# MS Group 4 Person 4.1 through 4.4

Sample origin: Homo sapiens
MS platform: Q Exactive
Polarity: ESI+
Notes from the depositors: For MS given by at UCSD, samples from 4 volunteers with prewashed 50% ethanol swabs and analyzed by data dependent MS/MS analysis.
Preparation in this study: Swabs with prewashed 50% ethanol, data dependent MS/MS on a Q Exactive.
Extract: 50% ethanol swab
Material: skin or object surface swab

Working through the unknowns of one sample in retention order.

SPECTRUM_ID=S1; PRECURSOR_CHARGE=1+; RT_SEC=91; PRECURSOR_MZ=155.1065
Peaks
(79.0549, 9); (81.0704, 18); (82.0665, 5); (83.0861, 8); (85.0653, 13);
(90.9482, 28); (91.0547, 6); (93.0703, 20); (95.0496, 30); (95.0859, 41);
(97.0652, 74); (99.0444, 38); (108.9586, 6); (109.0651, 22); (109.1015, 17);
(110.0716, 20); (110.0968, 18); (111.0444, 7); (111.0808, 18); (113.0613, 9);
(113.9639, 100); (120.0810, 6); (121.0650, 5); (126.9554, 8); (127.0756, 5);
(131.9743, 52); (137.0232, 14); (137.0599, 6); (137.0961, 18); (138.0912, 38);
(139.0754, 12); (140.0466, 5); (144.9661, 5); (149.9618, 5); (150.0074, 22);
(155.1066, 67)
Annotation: The ion is C9H15O2+. May be an in-source fragment.
Annotated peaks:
m/z 79.0549 C6H7+ (C3H8O2 lost)
m/z 81.0704 C6H9+ (C3H6O2 lost)
m/z 83.0861 C6H11+ (C3H4O2 lost)
m/z 85.0653 C5H9O+ (C4H6O lost)
m/z 91.0547 C7H7+ (C2H8O2 lost)
m/z 93.0703 C7H9+ (C2H6O2 lost)
m/z 95.0496 C6H7O+ (C3H8O lost)
m/z 95.0859 C7H11+ (C2H4O2 lost)
m/z 97.0652 C6H9O+ (C3H6O lost)
m/z 99.0444 C5H7O2+ (C4H8 lost)
m/z 109.0651 C7H9O+ (C2H6O lost)
m/z 109.1015 C8H13+ (CH2O2 lost)
m/z 111.0444 C6H7O2+ (C3H8 lost)
m/z 111.0808 C7H11O+ (C2H4O lost)
m/z 121.0650 C8H9O+ (CH6O lost)
m/z 127.0756 C7H11O2+ (C2H4 lost)
m/z 137.0961 C9H13O+ (H2O lost)
m/z 139.0754 C8H11O2+ (CH4 lost)
m/z 155.1066 C9H15O2+ (precursor)

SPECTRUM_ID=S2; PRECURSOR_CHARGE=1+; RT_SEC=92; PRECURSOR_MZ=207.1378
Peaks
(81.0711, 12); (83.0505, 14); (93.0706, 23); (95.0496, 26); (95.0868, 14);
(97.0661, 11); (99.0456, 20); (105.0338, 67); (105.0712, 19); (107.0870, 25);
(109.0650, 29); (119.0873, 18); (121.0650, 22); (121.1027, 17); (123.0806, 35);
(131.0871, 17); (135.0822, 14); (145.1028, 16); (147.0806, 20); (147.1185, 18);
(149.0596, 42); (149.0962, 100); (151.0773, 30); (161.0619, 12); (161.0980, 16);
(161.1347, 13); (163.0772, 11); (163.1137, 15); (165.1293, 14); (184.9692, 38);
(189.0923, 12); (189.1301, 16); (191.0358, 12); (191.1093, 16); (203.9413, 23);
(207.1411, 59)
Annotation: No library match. Candidate ion formulas, none certain: C13H19O2+ 0.81. If C13H19O2+: fragments: 149.0962 C10H13O+, 149.0596 C9H9O2+, 147.0806 C10H11O+, 123.0806 C8H11O+, 121.0650 C8H9O+, 109.0650 C7H9O+, 105.0338 C7H5O+, 95.0496 C6H7O+, 93.0706 C7H9+.

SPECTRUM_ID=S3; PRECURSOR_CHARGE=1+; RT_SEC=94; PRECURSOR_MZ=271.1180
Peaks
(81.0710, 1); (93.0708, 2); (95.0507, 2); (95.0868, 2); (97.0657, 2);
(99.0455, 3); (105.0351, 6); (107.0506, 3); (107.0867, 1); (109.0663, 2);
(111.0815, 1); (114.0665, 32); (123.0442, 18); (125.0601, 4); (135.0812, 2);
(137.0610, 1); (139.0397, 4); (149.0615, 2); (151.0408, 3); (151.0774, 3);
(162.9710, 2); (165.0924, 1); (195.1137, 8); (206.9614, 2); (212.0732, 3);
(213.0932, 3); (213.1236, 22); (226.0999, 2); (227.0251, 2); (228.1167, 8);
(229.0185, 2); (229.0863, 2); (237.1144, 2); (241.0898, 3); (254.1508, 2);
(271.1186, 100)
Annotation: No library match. No formula scored well. Neutral losses: C6H10O4 to 125.0601. By mass alone: 139.0397 C7H7O3+, 135.0812 C9H11O+, 125.0601 C7H9O2+, 123.0442 C7H7O2+.

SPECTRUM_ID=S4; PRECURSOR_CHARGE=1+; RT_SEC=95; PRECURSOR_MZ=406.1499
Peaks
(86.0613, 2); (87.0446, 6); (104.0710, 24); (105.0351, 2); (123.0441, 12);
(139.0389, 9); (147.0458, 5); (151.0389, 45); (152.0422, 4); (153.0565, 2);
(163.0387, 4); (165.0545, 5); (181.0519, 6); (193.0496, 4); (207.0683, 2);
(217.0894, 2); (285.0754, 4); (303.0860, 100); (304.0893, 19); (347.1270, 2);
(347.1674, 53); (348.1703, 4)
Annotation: Likely formula C20H23NO8 ([M+H]+, ion C20H24NO8+).
Candidates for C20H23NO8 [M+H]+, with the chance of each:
0.14 O=C(O)CCCNCc1c(O)cc(O)c2c1OC(c1ccc(O)c(O)c1)C(O)C2 (in silico)
0.86 other
Annotated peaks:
m/z 87.0446 C4H7O2+
m/z 104.0710 C4H10NO2+
m/z 123.0441 C7H7O2+
m/z 139.0389 C7H7O3+
m/z 151.0389 C8H7O3+
m/z 165.0545 C9H9O3+
m/z 303.0860 C16H15O6+

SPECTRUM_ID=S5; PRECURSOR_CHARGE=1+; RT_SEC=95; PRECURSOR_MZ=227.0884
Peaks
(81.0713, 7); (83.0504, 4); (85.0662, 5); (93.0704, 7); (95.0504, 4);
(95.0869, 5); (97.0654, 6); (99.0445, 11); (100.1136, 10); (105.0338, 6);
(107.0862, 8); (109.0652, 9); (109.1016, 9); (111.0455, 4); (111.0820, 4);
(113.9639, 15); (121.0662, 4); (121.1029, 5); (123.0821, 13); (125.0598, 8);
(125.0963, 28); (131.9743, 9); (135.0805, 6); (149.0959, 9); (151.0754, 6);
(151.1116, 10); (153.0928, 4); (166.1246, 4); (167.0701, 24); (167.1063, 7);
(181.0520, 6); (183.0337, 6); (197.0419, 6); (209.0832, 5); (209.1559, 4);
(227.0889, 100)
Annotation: The ion is C9H16NaO5+. Another ion of the same compound would help confirm this.

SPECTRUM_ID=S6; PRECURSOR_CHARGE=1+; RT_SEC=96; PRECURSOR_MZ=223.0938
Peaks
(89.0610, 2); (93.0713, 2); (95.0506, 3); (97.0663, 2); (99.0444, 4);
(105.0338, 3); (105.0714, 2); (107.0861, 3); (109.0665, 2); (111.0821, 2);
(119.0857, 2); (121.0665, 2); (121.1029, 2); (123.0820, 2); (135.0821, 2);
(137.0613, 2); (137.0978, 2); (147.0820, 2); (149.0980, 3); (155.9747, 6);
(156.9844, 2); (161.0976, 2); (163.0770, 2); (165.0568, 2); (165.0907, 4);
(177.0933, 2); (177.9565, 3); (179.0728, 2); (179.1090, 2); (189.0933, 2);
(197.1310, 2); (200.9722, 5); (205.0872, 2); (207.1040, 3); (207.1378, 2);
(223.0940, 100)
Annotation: The ion is C10H16NaO4+. A better scan would help confirm this.

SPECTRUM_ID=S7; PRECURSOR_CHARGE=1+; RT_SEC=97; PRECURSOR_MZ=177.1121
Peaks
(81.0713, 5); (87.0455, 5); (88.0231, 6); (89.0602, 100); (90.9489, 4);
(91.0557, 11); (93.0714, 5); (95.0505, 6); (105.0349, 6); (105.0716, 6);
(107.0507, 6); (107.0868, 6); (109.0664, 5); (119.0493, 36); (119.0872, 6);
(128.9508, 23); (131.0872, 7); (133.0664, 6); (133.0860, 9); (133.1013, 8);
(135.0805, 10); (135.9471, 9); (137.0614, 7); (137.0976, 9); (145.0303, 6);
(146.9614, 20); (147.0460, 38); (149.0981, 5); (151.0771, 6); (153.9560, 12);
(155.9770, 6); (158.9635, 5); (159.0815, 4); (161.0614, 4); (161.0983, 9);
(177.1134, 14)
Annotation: Ion formula probably C8H17O4+. A better scan would help confirm this. Much of the strong signal is not assigned to this ion.

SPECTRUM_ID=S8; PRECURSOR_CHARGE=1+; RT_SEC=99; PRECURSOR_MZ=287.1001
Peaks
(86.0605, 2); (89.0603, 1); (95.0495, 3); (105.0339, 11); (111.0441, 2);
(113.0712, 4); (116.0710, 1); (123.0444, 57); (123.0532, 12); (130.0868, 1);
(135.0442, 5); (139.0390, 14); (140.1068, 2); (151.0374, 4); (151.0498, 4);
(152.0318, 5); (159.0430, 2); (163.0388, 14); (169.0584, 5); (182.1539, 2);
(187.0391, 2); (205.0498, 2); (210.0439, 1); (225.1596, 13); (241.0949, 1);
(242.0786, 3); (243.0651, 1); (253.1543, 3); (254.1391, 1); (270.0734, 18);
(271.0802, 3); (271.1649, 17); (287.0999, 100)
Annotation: [M+Na]+ of C13H16N2O4; a weak lead is Phenylacetylglutamine, NC(=O)CCC(NC(=O)Cc1ccccc1)C(=O)O or something close to it. Likely class: Carboxylic acids and derivatives.
Candidates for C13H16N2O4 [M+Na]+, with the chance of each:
0.26 Phenylacetylglutamine, NC(=O)CCC(NC(=O)Cc1ccccc1)C(=O)O
0.74 other
Annotated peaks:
m/z 95.0495 C6H7O+
m/z 105.0339 C7H5O+
m/z 113.0712 C5H9N2O+
m/z 123.0444 C7H7O2+
m/z 123.0532 C4H8N2NaO+
m/z 135.0442 C8H7O2+
m/z 139.0390 C7H7O3+
m/z 140.1068 C8H14NO+
m/z 151.0374 C6H8NaO3+
m/z 151.0498 C7H7N2O2+
m/z 152.0318 C5H7NNaO3+
m/z 163.0388 C9H7O3+
m/z 169.0584 C5H10N2NaO3+
m/z 187.0391 C11H7O3+
m/z 205.0498 C11H9O4+ (C2H7N2Na lost)
m/z 242.0786 C12H13NNaO3+ (CH3NO lost)
m/z 270.0734 C13H13NNaO4+ (NH3 lost)
m/z 287.0999 C13H16N2NaO4+ (precursor)

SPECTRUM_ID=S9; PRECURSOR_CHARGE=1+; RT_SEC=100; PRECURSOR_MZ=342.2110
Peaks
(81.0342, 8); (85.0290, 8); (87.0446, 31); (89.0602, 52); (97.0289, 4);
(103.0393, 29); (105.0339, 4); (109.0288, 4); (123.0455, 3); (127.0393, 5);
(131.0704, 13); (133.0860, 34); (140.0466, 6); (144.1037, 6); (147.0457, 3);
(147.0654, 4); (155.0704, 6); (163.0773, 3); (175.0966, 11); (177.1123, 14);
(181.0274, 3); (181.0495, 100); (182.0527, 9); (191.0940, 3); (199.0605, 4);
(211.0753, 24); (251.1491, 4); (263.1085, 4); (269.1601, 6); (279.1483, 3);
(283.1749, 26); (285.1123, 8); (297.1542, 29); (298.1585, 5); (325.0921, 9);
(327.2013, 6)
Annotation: Ion formula probably C14H32NO8+.
Annotated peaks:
m/z 81.0342 C5H5O+
m/z 85.0290 C4H5O2+
m/z 87.0446 C4H7O2+
m/z 89.0602 C4H9O2+
m/z 97.0289 C5H5O2+
m/z 103.0393 C4H7O3+
m/z 105.0339 C7H5O+
m/z 127.0393 C6H7O3+
m/z 131.0704 C6H11O3+
m/z 155.0704 C8H11O3+
m/z 175.0966 C8H15O4+
m/z 181.0495 C9H9O4+
m/z 269.1601 C11H25O7+ (C3H7NO lost)
m/z 283.1749 C12H27O7+ (C2H5NO lost)
m/z 297.1542 C12H25O8+ (C2H7N lost)

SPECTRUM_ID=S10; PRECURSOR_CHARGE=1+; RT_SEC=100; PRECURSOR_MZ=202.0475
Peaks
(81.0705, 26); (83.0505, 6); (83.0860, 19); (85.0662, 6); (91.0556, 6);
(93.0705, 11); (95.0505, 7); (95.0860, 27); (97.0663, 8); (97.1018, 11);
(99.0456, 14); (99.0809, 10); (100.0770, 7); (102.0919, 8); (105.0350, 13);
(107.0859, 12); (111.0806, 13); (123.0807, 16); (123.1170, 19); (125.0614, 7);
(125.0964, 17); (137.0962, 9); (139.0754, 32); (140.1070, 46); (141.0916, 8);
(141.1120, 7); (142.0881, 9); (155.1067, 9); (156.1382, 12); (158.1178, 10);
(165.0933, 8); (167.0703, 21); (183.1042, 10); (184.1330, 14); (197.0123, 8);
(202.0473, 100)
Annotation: The ion is C9H9NNaO3+. Another ion of the same compound would help confirm this. Much of the strong signal is not assigned to this ion.

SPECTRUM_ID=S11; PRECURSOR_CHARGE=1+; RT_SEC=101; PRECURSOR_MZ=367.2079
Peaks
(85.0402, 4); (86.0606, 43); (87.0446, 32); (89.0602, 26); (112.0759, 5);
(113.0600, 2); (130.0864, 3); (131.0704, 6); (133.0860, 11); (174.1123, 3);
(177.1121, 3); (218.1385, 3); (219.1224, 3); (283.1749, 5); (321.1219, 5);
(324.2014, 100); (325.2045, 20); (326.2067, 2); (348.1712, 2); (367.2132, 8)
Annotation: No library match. Candidate ion formulas, none certain: C15H31N2O8+ 0.08. Neutral losses: HNCO to 324.2014. By mass alone: 131.0704 C6H11O3+, 112.0759 C6H10NO+, 89.0602 C4H9O2+, 87.0446 C4H7O2+, 86.0606 C4H8NO+. Possible markers: 89.0602 (polyethylene glycol unit).

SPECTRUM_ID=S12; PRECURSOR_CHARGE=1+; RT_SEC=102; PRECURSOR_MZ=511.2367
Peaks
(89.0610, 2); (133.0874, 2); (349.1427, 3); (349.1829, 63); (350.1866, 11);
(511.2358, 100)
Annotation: Likely formula C20H40O13 ([M+Na]+, ion C20H40NaO13+). Another ion of the same compound would help confirm this.
Annotated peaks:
m/z 349.1829 C14H30NaO8+
m/z 511.2358 C20H40NaO13+ (precursor)

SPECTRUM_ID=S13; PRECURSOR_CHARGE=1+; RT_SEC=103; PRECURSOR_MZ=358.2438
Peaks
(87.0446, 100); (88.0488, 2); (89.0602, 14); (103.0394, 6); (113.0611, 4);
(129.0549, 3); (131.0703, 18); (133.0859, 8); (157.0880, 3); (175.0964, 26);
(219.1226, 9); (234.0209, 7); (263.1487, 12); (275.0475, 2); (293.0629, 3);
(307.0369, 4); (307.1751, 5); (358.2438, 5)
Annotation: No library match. No formula scored well. By mass alone: 131.0703 C6H11O3+, 103.0394 C4H7O3+, 89.0602 C4H9O2+, 87.0446 C4H7O2+.

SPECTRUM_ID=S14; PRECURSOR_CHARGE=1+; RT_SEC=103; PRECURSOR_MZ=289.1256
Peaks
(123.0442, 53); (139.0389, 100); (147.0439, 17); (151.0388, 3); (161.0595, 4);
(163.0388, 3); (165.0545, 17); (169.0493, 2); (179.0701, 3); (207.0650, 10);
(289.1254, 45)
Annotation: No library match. Candidate ion formulas, none certain: C11H22NaO7+ 0.49. By mass alone: 123.0442 C7H7O2+.

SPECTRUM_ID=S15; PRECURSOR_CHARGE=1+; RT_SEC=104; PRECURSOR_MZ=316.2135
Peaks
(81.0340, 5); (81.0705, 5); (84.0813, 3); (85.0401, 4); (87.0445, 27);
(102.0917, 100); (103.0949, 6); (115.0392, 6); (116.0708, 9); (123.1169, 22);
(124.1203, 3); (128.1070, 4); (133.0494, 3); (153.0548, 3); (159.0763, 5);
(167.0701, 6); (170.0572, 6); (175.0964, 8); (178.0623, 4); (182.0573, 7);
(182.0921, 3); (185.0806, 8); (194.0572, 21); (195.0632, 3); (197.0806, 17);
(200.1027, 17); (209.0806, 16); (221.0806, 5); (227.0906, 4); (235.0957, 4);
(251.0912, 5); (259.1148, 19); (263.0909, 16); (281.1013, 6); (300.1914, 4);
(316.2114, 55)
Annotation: Likely formula C16H29NO5 ([M+H]+, ion C16H30NO5+).
Candidates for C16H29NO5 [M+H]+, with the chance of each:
0.13 COC(=O)CCC(=O)OCCN1C(C)(C)CC(O)CC1(C)C
0.87 other
Annotated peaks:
m/z 81.0340 C5H5O+
m/z 81.0705 C6H9+
m/z 87.0445 C4H7O2+
m/z 102.0917 C5H12NO+
m/z 115.0392 C5H7O3+
m/z 116.0708 C5H10NO2+
m/z 123.1169 C9H15+
m/z 128.1070 C7H14NO+
m/z 167.0701 C9H11O3+
m/z 175.0964 C8H15O4+
m/z 185.0806 C9H13O4+
m/z 316.2114 C16H30NO5+ (precursor)

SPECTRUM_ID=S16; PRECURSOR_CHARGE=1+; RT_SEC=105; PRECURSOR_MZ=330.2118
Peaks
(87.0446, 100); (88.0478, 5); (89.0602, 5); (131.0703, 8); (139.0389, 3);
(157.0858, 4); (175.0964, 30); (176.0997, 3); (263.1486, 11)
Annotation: Ion formula probably C13H32NO8+. Another ion of the same compound would help confirm this.
Annotated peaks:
m/z 87.0446 C4H7O2+
m/z 89.0602 C4H9O2+
m/z 131.0703 C6H11O3+
m/z 175.0964 C8H15O4+
m/z 263.1486 C12H23O6+ (CH9NO2 lost)
